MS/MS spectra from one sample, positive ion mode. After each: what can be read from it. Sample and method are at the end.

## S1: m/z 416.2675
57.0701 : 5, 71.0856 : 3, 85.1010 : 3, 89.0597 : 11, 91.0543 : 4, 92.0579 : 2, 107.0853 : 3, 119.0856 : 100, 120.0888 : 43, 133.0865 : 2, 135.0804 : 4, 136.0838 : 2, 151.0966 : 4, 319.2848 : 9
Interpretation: [M+NH4]+ of C18H38O7S; a weak lead is 2-[2-(2-dodecoxyethoxy)ethoxy]ethyl hydrogen sulfate, CCCCCCCCCCCCOCCOCCOCCOS(=O)(=O)O or something close to it. Retention time: 6.9 min.
Annotated peaks: 57.0701 C4H9+ | 89.0597 C4H9O2+ | 91.0543 C7H7+ | 119.0856 C9H11+ | 319.2848 C18H39O4+ loss of H3NO3S
Chance of each structure for C18H38O7S [M+NH4]+: 2-[2-(2-dodecoxyethoxy)ethoxy]ethyl hydrogen sulfate, CCCCCCCCCCCCOCCOCCOCCOS(=O)(=O)O, p=62% | none of these, p=38%

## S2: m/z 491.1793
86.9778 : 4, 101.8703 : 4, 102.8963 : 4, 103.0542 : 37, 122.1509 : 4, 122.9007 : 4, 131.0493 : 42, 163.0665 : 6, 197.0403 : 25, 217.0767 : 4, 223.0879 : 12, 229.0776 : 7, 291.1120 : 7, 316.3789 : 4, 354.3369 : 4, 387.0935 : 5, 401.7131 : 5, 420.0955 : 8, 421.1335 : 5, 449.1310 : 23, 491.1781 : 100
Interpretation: [M+H]+ of C25H25F3N2O5; a weak lead is CC(C)(C)c1cc2cc(NC(=O)C3(c4ccc5c(c4)OC(F)(F)O5)CC3)c(F)cc2n1CC(O)O or something close to it. Likely class: Indoles and derivatives. Retention time: 7.0 min.
Annotated peaks: 103.0542 C8H7+ | 131.0493 C9H7O+ | 163.0665 C9H8FN2+ | 223.0879 C11H12FN2O2+ | 291.1120 C18H15N2O2+ | 387.0935 C20H14F3N2O3+ | 449.1310 C22H20F3N2O5+ loss of C3H6 | 491.1781 C25H26F3N2O5+ precursor

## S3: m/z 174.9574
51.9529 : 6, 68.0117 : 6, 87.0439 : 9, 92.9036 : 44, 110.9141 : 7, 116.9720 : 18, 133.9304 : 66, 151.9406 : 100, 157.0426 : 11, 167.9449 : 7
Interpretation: Likely inorganic or metal-containing ion. Retention time: 7.0 min.

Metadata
Organism or sample type: Homo sapiens
MS platform: Q Exactive
Clinical group: cystic fibrosis
Treatment: after Trikafta
Study: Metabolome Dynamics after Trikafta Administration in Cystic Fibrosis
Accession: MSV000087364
